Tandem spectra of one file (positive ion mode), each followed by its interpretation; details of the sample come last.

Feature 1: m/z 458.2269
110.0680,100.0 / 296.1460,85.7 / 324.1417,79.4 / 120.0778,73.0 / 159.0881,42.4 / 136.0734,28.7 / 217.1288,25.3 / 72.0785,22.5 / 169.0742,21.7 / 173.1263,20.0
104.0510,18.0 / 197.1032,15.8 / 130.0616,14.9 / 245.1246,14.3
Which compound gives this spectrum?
Ion formula probably C24H32N3O6+. Another ion of the same compound would help confirm this. tR 4.1 min.
Fragment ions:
  72.0785 C4H10N+
  169.0742 C11H9N2+
  173.1263 C8H17N2O2+
  245.1246 C14H17N2O2+
  296.1460 C15H22NO5+
  324.1417 C16H22NO6+

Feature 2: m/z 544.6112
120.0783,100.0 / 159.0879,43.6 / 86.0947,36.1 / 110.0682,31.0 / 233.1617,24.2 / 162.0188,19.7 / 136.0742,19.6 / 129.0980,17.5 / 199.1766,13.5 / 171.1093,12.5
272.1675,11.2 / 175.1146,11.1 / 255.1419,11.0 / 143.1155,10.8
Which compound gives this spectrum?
Small ions: 86.0947 C5H12N+. Often a marker: 86.0947 (leucine or isoleucine immonium); isomers are possible. tR 4.2 min.

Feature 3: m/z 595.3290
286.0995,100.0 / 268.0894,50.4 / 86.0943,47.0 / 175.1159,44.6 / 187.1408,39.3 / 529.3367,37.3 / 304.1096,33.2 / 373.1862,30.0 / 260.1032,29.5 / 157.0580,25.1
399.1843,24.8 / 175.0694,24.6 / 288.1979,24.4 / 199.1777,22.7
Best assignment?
Small ions: 86.0943 C5H12N+. Often a marker: 86.0943 (leucine or isoleucine immonium); isomers are possible. tR 4.2 min.

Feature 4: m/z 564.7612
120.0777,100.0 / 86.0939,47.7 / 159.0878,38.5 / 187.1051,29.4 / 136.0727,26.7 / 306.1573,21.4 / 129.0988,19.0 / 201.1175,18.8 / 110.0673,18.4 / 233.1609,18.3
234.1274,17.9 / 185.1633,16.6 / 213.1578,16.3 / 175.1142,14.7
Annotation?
Small ions: 86.0939 C5H12N+. Often a marker: 86.0939 (leucine or isoleucine immonium); isomers are possible. tR 4.2 min.

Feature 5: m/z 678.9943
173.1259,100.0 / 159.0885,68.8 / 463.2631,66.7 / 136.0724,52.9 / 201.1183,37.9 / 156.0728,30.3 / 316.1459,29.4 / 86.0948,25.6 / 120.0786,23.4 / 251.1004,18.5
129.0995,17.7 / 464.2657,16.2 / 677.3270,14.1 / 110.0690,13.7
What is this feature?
Small ions: 86.0948 C5H12N+. Often a marker: 86.0948 (leucine or isoleucine immonium); isomers are possible. tR 4.2 min.

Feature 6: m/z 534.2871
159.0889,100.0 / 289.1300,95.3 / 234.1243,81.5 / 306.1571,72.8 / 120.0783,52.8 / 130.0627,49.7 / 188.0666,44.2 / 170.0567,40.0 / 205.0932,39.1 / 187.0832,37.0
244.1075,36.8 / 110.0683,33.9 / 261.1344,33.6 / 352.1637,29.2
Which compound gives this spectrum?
Ion formula probably C26H40N5O7+. The call may need more than this one scan. tR 4.2 min.
Fragment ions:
  130.0627 C9H8N+
  159.0889 C10H11N2+
  306.1571 C14H20N5O3+

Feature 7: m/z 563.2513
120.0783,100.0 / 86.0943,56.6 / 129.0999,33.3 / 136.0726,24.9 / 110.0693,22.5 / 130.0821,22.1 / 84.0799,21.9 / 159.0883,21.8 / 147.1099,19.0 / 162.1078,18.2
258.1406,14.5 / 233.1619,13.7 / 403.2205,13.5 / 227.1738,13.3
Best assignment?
Small ions: 147.1099 C6H15N2O2+, 86.0943 C5H12N+, 84.0799 C5H10N+. Often a marker: 86.0943 (leucine or isoleucine immonium), 84.0799 (lysine or pipecolate immonium); isomers are possible. tR 4.2 min.

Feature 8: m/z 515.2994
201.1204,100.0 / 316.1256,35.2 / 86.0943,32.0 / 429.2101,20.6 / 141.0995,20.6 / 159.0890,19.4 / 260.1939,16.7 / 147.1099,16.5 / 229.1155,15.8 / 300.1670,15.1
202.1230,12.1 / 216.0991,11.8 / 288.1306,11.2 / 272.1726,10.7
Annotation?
Small ions: 147.1099 C6H15N2O2+, 86.0943 C5H12N+. Often a marker: 86.0943 (leucine or isoleucine immonium); isomers are possible. tR 4.2 min.

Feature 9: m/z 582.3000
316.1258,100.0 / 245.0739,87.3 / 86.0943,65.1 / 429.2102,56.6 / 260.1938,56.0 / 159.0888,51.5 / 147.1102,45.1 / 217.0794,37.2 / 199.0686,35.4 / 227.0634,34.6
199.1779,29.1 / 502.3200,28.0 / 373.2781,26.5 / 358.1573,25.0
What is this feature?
Small ions: 147.1102 C6H15N2O2+, 86.0943 C5H12N+. Often a marker: 86.0943 (leucine or isoleucine immonium); isomers are possible. tR 4.3 min.

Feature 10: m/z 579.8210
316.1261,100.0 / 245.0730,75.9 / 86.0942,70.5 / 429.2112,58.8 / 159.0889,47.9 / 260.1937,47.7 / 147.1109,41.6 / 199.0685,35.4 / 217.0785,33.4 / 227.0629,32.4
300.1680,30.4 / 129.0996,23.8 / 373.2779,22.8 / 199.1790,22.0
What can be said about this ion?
Small ions: 86.0942 C5H12N+. Often a marker: 86.0942 (leucine or isoleucine immonium); isomers are possible. tR 4.3 min.

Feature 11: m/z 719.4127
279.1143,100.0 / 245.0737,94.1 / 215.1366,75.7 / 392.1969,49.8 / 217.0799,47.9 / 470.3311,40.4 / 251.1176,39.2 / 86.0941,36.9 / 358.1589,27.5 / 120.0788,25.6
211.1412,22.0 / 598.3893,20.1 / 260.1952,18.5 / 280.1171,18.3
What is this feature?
Ion formula probably C36H59N6O7S+. tR 4.3 min.
Fragment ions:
  86.0941 C5H12N+
  211.1412 C11H19N2O2+
  215.1366 C10H19N2O3+
  260.1952 C12H26N3O3+

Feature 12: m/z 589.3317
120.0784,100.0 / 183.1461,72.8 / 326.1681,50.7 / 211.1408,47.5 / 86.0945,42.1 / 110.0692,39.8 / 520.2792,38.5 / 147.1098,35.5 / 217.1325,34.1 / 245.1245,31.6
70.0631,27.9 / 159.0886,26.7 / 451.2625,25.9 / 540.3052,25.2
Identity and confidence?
Small ions: 147.1098 C6H15N2O2+, 86.0945 C5H12N+, 70.0631 C4H8N+. Often a marker: 86.0945 (leucine or isoleucine immonium), 70.0631 (proline immonium); isomers are possible. tR 4.3 min.

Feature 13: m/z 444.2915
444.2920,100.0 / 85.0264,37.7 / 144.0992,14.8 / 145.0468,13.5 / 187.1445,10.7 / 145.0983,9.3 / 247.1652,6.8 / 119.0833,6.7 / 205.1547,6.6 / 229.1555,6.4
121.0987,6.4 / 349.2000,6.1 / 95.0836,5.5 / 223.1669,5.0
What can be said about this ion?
C23H42NO7+; most likely C23H41NO7 as [M+H]+. No structure assigned. tR 4.4 min.
Fragment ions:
  85.0264 C4H5O2+
  95.0836 C7H11+
  119.0833 C9H11+
  121.0987 C9H13+
  144.0992 C7H14NO2+
  145.0468 C6H9O4+
  145.0983 C11H13+
  187.1445 C14H19+
  205.1547 C14H21O+
  223.1669 C14H23O2+
  229.1555 C16H21O+
  349.2000 C20H29O5+ loss of C3H13NO2
  444.2920 C23H42NO7+ precursor

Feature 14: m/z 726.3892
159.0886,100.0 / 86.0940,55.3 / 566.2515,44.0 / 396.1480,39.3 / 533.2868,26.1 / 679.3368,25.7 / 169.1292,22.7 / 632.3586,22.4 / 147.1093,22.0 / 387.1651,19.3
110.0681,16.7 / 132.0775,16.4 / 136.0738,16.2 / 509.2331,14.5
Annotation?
Small ions: 86.0940 C5H12N+. Often a marker: 86.0940 (leucine or isoleucine immonium); isomers are possible. tR 4.4 min.

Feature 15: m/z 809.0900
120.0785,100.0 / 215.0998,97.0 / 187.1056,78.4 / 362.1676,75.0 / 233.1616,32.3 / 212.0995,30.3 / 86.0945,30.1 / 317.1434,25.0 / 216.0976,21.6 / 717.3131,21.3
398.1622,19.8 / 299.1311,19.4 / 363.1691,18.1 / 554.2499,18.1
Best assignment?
Small ions: 86.0945 C5H12N+. Often a marker: 86.0945 (leucine or isoleucine immonium); isomers are possible. tR 4.4 min.

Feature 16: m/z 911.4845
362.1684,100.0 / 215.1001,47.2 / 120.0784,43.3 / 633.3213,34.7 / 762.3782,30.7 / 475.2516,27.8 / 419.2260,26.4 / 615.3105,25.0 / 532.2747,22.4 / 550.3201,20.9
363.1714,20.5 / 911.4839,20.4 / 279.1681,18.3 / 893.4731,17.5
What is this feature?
C45H67N8O12+; most likely C45H66N8O12 as [M+H]+. No structure assigned. tR 4.4 min.
Fragment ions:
  893.4731 C45H65N8O11+ loss of H2O
  911.4839 C45H67N8O12+ precursor

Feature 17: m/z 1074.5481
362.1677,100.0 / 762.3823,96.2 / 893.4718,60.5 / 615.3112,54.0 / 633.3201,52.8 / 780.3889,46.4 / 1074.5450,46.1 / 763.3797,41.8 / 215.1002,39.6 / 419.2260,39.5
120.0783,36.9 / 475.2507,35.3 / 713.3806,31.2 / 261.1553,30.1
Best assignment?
Ion formula probably C52H84NO22+. Another ion of the same compound would help confirm this. tR 4.5 min.
Fragment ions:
  419.2260 C20H35O9+
  475.2507 C23H39O10+
  633.3201 C34H49O11+
  762.3823 C36H60NO16+
  763.3797 C40H59O14+
  780.3889 C36H62NO17+
  1074.5450 C52H84NO22+ precursor

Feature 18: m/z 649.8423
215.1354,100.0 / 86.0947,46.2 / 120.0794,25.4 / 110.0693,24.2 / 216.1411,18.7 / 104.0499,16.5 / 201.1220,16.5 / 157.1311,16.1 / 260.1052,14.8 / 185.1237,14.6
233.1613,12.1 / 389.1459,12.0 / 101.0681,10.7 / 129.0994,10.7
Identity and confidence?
Small ions: 86.0947 C5H12N+. Often a marker: 86.0947 (leucine or isoleucine immonium); isomers are possible. tR 4.7 min.

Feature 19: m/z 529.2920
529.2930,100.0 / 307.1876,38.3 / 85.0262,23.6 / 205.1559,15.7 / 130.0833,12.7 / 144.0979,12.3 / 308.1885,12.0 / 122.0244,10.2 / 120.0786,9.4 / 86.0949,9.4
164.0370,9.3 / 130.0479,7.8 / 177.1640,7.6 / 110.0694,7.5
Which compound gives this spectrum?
Small ions: 86.0949 C5H12N+. Often a marker: 86.0949 (leucine or isoleucine immonium); isomers are possible. tR 4.9 min.

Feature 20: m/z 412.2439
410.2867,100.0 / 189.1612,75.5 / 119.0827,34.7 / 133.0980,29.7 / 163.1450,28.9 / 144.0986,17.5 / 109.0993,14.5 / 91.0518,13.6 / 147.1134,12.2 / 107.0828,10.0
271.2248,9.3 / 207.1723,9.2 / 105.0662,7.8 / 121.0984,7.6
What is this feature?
The ion is C18H39NO7P+. This scan alone may not settle the call. tR 5.4 min.

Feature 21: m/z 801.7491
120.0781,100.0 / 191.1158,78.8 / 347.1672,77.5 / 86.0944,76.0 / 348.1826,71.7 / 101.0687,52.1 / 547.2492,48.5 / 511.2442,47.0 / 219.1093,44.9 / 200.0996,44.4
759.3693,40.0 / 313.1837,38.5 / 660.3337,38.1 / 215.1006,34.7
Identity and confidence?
Small ions: 101.0687 C4H9N2O+, 86.0944 C5H12N+. Often a marker: 86.0944 (leucine or isoleucine immonium); isomers are possible. tR 5.6 min.

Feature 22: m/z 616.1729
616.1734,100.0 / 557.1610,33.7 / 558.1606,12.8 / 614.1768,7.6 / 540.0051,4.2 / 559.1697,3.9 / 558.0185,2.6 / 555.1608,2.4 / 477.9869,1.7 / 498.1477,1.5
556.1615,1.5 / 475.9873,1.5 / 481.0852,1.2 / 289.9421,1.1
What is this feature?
Tentative formulas, best first: C28H30N3O13+ 0.17. tR 5.6 min.

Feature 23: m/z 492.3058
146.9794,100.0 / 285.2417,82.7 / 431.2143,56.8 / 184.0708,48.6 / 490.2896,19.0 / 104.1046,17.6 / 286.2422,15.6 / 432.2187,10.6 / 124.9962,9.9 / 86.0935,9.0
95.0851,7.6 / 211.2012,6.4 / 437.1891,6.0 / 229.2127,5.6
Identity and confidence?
The ion is C24H47NO7P+. tR 5.8 min.

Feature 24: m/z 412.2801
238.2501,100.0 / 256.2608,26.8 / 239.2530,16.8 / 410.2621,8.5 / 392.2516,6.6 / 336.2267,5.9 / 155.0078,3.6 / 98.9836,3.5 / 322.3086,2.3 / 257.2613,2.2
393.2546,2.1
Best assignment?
Tentative formulas, best first: C19H43NO6P+ 0.42. tR 6.0 min.

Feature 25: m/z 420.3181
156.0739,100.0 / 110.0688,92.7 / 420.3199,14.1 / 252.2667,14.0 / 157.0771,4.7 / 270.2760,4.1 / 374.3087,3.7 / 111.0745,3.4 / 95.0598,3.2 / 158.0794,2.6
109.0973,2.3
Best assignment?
A weak lead: FA 18:1 amide of histidine, C24H41N3O3, [M+H]+. tR 6.3 min.
Fragment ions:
  110.0688 C5H8N3+
  156.0739 C6H10N3O2+
  252.2667 C17H34N+
  270.2760 C17H36NO+
  420.3199 C24H42N3O3+ precursor

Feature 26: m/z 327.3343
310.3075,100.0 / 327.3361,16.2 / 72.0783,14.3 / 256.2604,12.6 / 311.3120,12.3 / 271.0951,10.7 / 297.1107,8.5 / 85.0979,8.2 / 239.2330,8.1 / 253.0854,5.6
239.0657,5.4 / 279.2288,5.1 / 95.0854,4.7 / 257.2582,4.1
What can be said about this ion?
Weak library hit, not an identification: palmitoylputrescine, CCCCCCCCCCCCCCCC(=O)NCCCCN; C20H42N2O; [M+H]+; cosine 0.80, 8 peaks. Tentative formulas, best first: C20H43N2O+ 0.77. If right, neutral C20H42N2O, [M+H]+. If C20H43N2O+: assigned ions: 310.3075 C20H40NO+, 257.2582 C15H33N2O+, 256.2604 C16H34NO+, 239.2330 C16H31O+, 95.0854 C7H11+. Losses from the precursor: NH3 to 310.3075. tR 6.3 min.

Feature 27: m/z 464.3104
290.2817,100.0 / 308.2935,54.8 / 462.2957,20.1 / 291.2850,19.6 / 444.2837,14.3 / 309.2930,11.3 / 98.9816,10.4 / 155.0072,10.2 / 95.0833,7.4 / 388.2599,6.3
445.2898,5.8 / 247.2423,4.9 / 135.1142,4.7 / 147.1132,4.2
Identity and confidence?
C23H47NO6P+; most likely C23H46NO6P as [M+H]+. No structure assigned. tR 6.3 min.
Fragment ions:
  95.0833 C7H11+
  98.9816 H4O4P+
  135.1142 C10H15+
  247.2423 C18H31+
  290.2817 C20H36N+
  308.2935 C20H38NO+
  388.2599 C20H39NO4P+ loss of C3H8O2

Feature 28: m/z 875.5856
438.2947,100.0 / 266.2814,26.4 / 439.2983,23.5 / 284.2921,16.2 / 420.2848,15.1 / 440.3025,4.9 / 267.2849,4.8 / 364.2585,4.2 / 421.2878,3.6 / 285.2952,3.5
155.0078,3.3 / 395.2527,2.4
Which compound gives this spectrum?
Ion formula probably C42H89N2O12P2+. tR 6.6 min.
Fragment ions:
  266.2814 C18H36N+
  284.2921 C18H38NO+

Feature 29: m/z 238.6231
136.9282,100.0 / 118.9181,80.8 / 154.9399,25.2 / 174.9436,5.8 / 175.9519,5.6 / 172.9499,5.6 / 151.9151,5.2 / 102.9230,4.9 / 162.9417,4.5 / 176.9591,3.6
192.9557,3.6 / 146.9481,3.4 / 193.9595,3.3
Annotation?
Likely inorganic or metal-containing ion. tR 6.6 min.

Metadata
Organism: Mus musculus
Instrument: maXis
This injection: method: C18 reverse phase, positive ESI, Bruker maXis Impact; health: unhealthy (Salmonella infected); extract: 50% methanol; time: day 15; sex: female; material: feces; treatment: Salmonella infection
Title: SEED - Mouse Fecal Samples
MassIVE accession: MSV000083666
